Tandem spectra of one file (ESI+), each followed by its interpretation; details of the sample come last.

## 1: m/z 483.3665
109.1011=999 C8H13+
311.2580=516 C19H35O3+
173.1162=449 C9H17O3+
229.1422=424 C12H21O4+
67.0549=404 C5H7+
95.0860=313 C7H11+
57.0706=249 C4H9+
97.1016=245 C7H13+
277.1834=240
71.0861=214 C5H11+
165.0575=198
69.0703=127 C5H9+
465.3573=114 C28H49O5+ loss of H2O
121.0318=113
83.0859=110 C6H11+
89.0599=109
81.0703=94 C6H9+
155.1068=91 C9H15O2+
Result: Likely formula C28H50O6 ([M+H]+, ion C28H51O6+). tR 25.5 min.

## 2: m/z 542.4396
313.2726=999 C19H37O3+
507.4001=357
486.3199=270
269.1735=256 C15H25O4+
81.0702=206 C6H9+
430.2598=94
195.1380=93 C12H19O2+
149.1324=92 C11H17+
95.0856=83 C7H11+
57.0704=79 C4H9+
109.1012=74 C8H13+
83.0859=65 C6H11+
97.1014=64 C7H13+
52.9373=62
202.8930=62
425.2176=61
159.1171=58 C12H15+
198.8313=57
Result: Tentative composition C31H60NO6+. tR 26.1 min.

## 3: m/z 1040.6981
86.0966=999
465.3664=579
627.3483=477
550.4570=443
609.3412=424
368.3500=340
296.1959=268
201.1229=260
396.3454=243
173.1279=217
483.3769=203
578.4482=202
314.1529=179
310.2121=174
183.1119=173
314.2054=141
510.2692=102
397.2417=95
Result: Small ions: 86.0966 C5H12N+. Formula: undetermined. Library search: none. tR 25.6 min.

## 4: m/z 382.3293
118.0861=999 C5H12NO2+
72.0811=959 C4H10N+
95.0859=104 C7H11+
109.1011=96 C8H13+
223.2048=87 C15H27O+
57.0704=60 C4H9+
205.1943=59 C15H25+
308.1525=57
83.0855=57 C6H11+
149.1318=28
81.0701=27
123.1166=26
55.0548=24
69.0701=24
97.1011=21
Result: Tentatively the lipid FA 18:1 amide of valine (C23H43NO3, [M+H]+). tR 25.6 min.

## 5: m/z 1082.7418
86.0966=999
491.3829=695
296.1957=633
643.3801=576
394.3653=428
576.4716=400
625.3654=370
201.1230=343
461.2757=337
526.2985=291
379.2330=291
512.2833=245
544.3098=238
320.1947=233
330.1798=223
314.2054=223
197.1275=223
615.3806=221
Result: Small ions: 86.0966 C5H12N+. Formula: undetermined. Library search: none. tR 26.2 min.

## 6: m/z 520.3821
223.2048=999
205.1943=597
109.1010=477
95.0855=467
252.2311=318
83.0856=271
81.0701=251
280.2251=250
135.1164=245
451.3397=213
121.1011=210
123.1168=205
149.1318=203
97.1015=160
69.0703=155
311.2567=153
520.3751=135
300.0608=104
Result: Formula candidates: C27H54NO8+ (92% of fragment height). Under C27H54NO8+: fragment formulas: 311.2567 C19H35O3+, 252.2311 C16H30NO+, 223.2048 C15H27O+, 205.1943 C15H25+, 149.1318 C11H17+, 135.1164 C10H15+, 121.1011 C9H13+, 109.1010 C8H13+, 97.1015 C7H13+, 95.0855 C7H11+, 83.0856 C6H11+, 81.0701 C6H9+, 69.0703 C5H9+. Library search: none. tR 25.4 min.

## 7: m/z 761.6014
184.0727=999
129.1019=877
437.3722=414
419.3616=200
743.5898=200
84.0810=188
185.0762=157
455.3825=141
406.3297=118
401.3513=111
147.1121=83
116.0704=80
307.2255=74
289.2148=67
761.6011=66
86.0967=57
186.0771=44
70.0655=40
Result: Small ions: 147.1121 C6H15N2O2+, 129.1019 C6H13N2O+, 116.0704 C5H10NO2+, 86.0967 C5H12N+, 84.0810 C5H10N+. Formula: undetermined. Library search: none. tR 26.1 min.

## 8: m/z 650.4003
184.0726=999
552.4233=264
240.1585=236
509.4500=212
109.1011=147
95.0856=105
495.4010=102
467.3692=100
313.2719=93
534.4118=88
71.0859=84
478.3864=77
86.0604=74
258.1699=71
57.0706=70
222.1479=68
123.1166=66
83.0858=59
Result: Small ions: 109.1011 C8H13+, 95.0856 C7H11+, 86.0604 C4H8NO+, 83.0858 C6H11+, 71.0859 C5H11+. Formula: undetermined. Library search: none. tR 25.9 min.

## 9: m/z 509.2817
509.2816=999 precursor
407.2500=585 C20H36N2NaO5+
422.2497=396 C21H37NNaO6+ loss of C3H5NO2
128.0315=158 C3H7NNaO3+
491.2713=106 C24H40N2NaO7+ loss of H2O
95.0856=92 C7H11+
81.0702=89 C6H9+
320.2197=78 C17H31NNaO3+
57.0704=78 C4H9+
404.2383=75
71.0859=70 C5H11+
389.2374=55
97.1011=40 C7H13+
69.0703=40 C5H9+
83.0857=39 C6H11+
67.0546=38 C5H7+
109.1012=33 C8H13+
123.1167=27
Result: Likely formula C24H42N2O8 ([M+Na]+, ion C24H42N2NaO8+). This ion alone may not settle the call. tR 25.9 min.

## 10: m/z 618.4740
334.2395=999 C17H36NO3S+
267.2308=372 C17H31O2+
600.4630=223 C34H66NO5S+ loss of H2O
124.0060=106 C2H6NO3S+
352.2502=96 C17H38NO4S+
284.2573=76 C17H34NO2+
376.2497=67 C19H38NO4S+
95.0856=60 C7H11+
252.2674=55 C17H34N+
109.1011=45 C8H13+
81.0702=42 C6H9+
97.1012=40
83.0858=39
618.4688=35 precursor
123.1167=30
57.0704=29
111.1167=28
71.0859=26
Result: Likely formula C34H67NO6S ([M+H]+, ion C34H68NO6S+). Likely class: Fatty Acyls. tR 25.9 min.
Structure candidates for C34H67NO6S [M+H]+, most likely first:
10% CC(C)CCCCCCCCCCCC(=O)CC(=O)NC(CS(=O)(=O)O)C(O)CCCCCCCCCCCC(C)C (in silico)
90% none of these

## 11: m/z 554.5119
312.2877=999
536.5015=929 C34H66NO3+ loss of H2O
294.2779=624 C19H36NO+
242.2468=473 C15H32NO+
76.0396=350 C2H6NO2+
312.2524=118 C18H34NO3+
330.2973=113
83.0857=79 C6H11+
97.1012=63 C7H13+
95.0855=62 C7H11+
121.1011=60 C9H13+
102.0548=58 C4H8NO2+
69.0703=57 C5H9+
109.1011=56 C8H13+
219.2099=53 C16H27+
81.0703=52 C6H9+
123.1167=32
57.0704=29
Result: The ion is C34H68NO4+. tR 26.3 min.

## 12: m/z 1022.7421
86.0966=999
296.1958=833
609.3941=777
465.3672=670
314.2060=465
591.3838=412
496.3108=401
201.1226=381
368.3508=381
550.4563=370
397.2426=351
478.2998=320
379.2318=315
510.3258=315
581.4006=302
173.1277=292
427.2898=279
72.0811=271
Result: Small ions: 86.0966 C5H12N+, 72.0811 C4H10N+. Formula: undetermined. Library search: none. tR 26.1 min.

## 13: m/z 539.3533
89.0599=999
133.0854=537
71.0859=313 C5H11+
57.0705=242 C4H9+
76.0396=241
85.1014=189 C6H13+
97.1014=64 C7H13+
522.4866=57
177.1122=54
81.0702=52 C6H9+
298.2734=47
406.2643=45
73.0654=45 C4H9O+
109.1010=38
83.0862=36
117.0905=35
370.0493=33
123.1166=32
Result: Tentative composition C28H52NaO8+. This ion alone may not settle the call. tR 25.5 min.

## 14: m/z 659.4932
659.4933=999 precursor
588.4568=295 C34H63NNaO5+ loss of C3H5NO
419.2909=225 C24H39N2O4+
572.4261=105 C33H59NNaO5+ loss of C4H9NO
164.0085=47 C6H5NaO4+•
496.4450=46
183.0439=42 C12H7O2+
518.4302=41
348.2491=37 C19H35NNaO3+
266.2473=24 C17H32NO+
502.3517=24 C28H49NNaO5+
641.4513=22
120.9664=21
145.0602=17 C5H9N2O3+
109.1017=16 C8H13+
81.0702=15 C6H9+
97.1009=15 C7H13+
184.0733=15 C10H11NNaO+
Result: Tentative composition C37H68N2NaO6+. This ion alone may not settle the call. tR 25.7 min.

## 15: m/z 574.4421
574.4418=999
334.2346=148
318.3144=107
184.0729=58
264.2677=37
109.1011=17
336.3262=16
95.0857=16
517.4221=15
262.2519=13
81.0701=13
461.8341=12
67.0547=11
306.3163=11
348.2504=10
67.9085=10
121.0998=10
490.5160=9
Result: Small ions: 109.1011 C8H13+, 95.0857 C7H11+, 81.0701 C6H9+, 67.0547 C5H7+. Formula: undetermined. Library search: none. tR 25.4 min.

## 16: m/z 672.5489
308.2567=999
280.2623=774 C18H34NO+
145.0602=748 C5H9N2O3+
106.0498=682 C3H8NO3+
395.2881=571
251.2356=461
326.2670=392
413.3004=361 C22H41N2O5+
184.0724=214
233.2255=205 C17H29+
95.0858=194 C7H11+
97.1014=191 C7H13+
135.1162=105 C10H15+
81.0699=100 C6H9+
60.0448=99 C2H6NO+
574.4025=79
109.1011=75 C8H13+
495.2611=74
Result: The ion is C37H74N3O7+. tR 25.7 min.

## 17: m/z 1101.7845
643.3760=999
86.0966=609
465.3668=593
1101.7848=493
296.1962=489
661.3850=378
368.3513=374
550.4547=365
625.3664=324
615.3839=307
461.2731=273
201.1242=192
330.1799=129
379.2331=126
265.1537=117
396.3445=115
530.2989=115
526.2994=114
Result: Small ions: 86.0966 C5H12N+. Formula: undetermined. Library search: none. tR 25.6 min.

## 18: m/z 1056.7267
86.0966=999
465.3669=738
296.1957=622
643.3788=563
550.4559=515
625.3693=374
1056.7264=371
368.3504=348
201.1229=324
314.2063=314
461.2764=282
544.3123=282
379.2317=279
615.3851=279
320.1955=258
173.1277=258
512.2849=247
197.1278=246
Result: Small ions: 86.0966 C5H12N+. Formula: undetermined. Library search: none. tR 25.7 min.

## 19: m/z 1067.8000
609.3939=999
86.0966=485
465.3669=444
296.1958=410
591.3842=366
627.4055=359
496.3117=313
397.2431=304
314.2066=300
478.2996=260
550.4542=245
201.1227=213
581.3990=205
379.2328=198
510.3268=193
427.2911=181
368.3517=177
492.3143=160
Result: Small ions: 86.0966 C5H12N+. Formula: undetermined. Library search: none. tR 26.0 min.

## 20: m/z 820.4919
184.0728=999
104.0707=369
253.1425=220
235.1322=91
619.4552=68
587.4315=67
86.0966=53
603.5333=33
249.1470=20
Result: Small ions: 104.0707 C4H10NO2+, 86.0966 C5H12N+. Formula: undetermined. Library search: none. tR 25.8 min.

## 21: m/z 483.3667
145.0602=999
109.1011=688 C8H13+
229.1431=381 C12H21O4+
311.2572=379 C19H35O3+
67.0547=273 C5H7+
173.1168=263 C9H17O3+
277.1827=244
95.0856=238 C7H11+
155.1060=206 C9H15O2+
57.0706=189 C4H9+
83.0859=126 C6H11+
81.0704=123 C6H9+
71.0860=113 C5H11+
381.2728=109
89.0600=108
97.1013=97 C7H13+
190.0706=87
69.0703=87 C5H9+
Result: Likely formula C28H50O6 ([M+H]+, ion C28H51O6+). tR 26.3 min.

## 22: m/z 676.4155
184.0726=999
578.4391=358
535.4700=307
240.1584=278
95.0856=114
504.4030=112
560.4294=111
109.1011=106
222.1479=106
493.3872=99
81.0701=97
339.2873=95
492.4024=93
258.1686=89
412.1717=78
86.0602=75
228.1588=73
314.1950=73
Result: Small ions: 109.1011 C8H13+, 95.0856 C7H11+, 86.0602 C4H8NO+, 81.0701 C6H9+. Formula: undetermined. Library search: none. tR 26.0 min.

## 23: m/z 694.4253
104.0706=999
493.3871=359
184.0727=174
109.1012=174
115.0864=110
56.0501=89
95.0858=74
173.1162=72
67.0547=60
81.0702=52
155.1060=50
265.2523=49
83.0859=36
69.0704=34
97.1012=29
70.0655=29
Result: Small ions: 115.0864 C5H11N2O+, 109.1012 C8H13+, 104.0706 C4H10NO2+, 95.0858 C7H11+, 81.0702 C6H9+, 67.0547 C5H7+, 56.0501 C3H6N+. Formula: undetermined. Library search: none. tR 26.0 min.

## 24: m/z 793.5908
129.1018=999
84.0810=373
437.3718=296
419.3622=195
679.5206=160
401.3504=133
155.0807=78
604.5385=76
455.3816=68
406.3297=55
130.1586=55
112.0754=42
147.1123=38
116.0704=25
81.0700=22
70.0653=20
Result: Small ions: 130.1586 C8H20N+, 129.1018 C6H13N2O+, 84.0810 C5H10N+. Formula: undetermined. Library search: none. tR 26.2 min.

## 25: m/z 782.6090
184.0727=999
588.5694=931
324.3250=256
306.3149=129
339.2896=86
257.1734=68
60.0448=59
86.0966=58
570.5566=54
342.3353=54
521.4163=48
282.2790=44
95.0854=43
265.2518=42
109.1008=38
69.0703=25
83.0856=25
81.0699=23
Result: Small ions: 86.0966 C5H12N+, 60.0448 C2H6NO+. Formula: undetermined. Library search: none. tR 25.7 min.

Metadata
Sample origin: Roseibacterium elongatum
Acquired on: Q Exactive Plus
Preparation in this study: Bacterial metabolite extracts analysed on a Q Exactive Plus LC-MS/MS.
Material: bacterial metabolite extract
Setting: Wadden Sea isolate
Dataset: microbeMASST submission MPI Bremen
Keywords: Bacteria, Metabolite extract
